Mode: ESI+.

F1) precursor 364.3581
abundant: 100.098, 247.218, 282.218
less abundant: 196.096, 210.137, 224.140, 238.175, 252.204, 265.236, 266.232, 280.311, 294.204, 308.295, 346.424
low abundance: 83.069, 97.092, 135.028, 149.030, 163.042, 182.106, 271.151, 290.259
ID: Ion formula probably C24H46NO+. This scan alone may not settle the call. Much of the strong signal is not assigned to this ion. Retention 781 s.

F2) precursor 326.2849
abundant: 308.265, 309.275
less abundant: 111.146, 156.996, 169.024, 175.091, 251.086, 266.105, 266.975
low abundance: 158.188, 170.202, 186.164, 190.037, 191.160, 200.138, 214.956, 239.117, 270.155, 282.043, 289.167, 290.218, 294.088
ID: Ion formula probably C23H36N+. This scan alone may not settle the call. Much of the strong signal is not assigned to this ion. Retention 820 s.

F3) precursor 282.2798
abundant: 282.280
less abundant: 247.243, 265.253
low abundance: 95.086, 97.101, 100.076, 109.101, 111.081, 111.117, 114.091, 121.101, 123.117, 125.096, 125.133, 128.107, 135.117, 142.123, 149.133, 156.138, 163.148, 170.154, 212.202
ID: Tentatively the lipid FA 18:1 amide (C18H35NO, [M+H]+). Retention 781 s.
Peaks: 282.280 precursor; 265.253 C18H33O+; 247.243 C18H31+; 212.202 C13H26NO+; 170.154 C10H20NO+; 156.138 C9H18NO+; 149.133 C11H17+; 142.123 C8H16NO+; 135.117 C10H15+; 128.107 C7H14NO+; 125.133 C9H17+; 125.096 C8H13O+; 123.117 C9H15+; 121.101 C9H13+; 114.091 C6H12NO+; 111.117 C8H15+; 111.081 C7H11O+; 109.101 C8H13+; 100.076 C5H10NO+; 97.101 C7H13+; 95.086 C7H11+

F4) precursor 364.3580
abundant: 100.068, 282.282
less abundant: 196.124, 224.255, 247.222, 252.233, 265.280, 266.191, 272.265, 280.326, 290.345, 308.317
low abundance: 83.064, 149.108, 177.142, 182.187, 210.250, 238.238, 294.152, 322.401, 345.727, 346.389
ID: Ion formula probably C24H46NO+. This scan alone may not settle the call. Much of the strong signal is not assigned to this ion. Retention 801 s.

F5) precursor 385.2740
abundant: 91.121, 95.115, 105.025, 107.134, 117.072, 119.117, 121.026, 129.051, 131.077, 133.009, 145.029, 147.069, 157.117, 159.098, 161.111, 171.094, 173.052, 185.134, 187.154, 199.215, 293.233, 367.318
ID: The ion is C25H37O3+. This scan alone may not settle the call. Much of the strong signal is not assigned to this ion. Retention 839 s.

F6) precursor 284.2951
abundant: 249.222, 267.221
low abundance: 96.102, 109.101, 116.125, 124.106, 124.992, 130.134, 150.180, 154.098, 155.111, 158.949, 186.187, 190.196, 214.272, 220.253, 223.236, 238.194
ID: Ion formula probably C18H38NO+. Much of the strong signal is not assigned to this ion. Retention 818 s.

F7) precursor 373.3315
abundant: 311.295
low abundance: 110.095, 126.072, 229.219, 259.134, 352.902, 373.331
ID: [M+H]+ of C22H44O4; a weak lead is 2-(2-hydroxyethoxy)ethyl octadecanoate, CCCCCCCCCCCCCCCCCC(=O)OCCOCCO or something close to it. Class: Fatty Acyls. Retention 784 s.
Peaks: 373.331 precursor; 311.295 C20H39O2+
Possible structures for C22H44O4 [M+H]+ (probability): 2-(2-hydroxyethoxy)ethyl octadecanoate, CCCCCCCCCCCCCCCCCC(=O)OCCOCCO 0.65; 2-(2-hydroxyethoxy)ethyl 16-methylheptadecanoate, CC(C)CCCCCCCCCCCCCCC(=O)OCCOCCO 0.06; other 0.29

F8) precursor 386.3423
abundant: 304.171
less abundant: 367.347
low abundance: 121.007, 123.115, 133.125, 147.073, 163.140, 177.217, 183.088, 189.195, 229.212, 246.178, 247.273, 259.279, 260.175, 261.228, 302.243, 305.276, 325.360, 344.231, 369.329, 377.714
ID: Ion formula probably C26H44NO+. This scan alone may not settle the call. Much of the strong signal is not assigned to this ion. Retention 776 s.

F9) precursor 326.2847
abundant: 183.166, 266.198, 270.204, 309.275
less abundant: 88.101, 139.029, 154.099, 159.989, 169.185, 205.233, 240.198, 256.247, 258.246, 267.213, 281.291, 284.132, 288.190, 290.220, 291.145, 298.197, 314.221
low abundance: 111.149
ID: Ion formula probably C23H36N+. This scan alone may not settle the call. Much of the strong signal is not assigned to this ion. Retention 810 s.

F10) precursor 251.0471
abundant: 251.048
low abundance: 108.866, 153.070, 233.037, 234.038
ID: Ion C12H12O4P+, likely [M+H]+ of C12H11O4P; structure open. Retention 807 s.
Peaks: 251.048 precursor; 233.037 C12H10O3P+; 153.070 C12H9+
Possible structures for C12H11O4P [M+H]+ (probability): (4-phenylphenyl) dihydrogen phosphate, O=P(O)(O)Oc1ccc(-c2ccccc2)cc1 0.35; (3-phenylphenyl) dihydrogen phosphate, O=P(O)(O)Oc1cccc(-c2ccccc2)c1 0.04; (4-hydroxy-2-phenylphenyl)phosphonic acid, O=P(O)(O)c1ccc(O)cc1-c1ccccc1 0.04; other 0.57

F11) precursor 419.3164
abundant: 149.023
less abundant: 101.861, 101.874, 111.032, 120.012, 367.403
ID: Ion formula probably C26H43O4+. Retention 820 s.

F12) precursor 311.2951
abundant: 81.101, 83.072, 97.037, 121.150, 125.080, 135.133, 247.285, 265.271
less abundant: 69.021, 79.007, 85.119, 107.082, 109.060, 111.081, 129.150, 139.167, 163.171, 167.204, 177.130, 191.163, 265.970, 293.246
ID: Ion formula probably C20H39O2+. Much of the strong signal is not assigned to this ion. Retention 773 s.

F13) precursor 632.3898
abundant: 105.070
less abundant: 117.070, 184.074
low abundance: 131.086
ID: Low-mass fragments fit 131.086 C10H11+, 117.070 C9H9+, 105.070 C8H9+. Candidate ion formulas, none certain: C32H55N3NaO8+ (score 0.09, explains 100%). Retention 808 s.

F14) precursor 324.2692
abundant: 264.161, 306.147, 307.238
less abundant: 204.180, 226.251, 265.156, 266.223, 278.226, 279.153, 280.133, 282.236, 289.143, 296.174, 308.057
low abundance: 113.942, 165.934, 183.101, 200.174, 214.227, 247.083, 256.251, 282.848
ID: Ion formula probably C23H34N+. This scan alone may not settle the call. Much of the strong signal is not assigned to this ion. Retention 772 s.

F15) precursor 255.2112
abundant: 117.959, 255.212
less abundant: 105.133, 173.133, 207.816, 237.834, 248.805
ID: Ion formula probably C19H27+. This scan alone may not settle the call. Retention 797 s.

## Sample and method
Sample origin: Homo sapiens
Mass spectrometer: LTQ Orbitrap Velos
Run details: material: cells; strain: HEK293T-ACE2; treatment: mock infection
Data set: A global lipid map reveals host dependency factors conserved across SARS-CoV-2 variants
Tags: SARS-CoV-2, coronavirus, COVID-19, lipidomics, triacylglycerol, lipid droplets
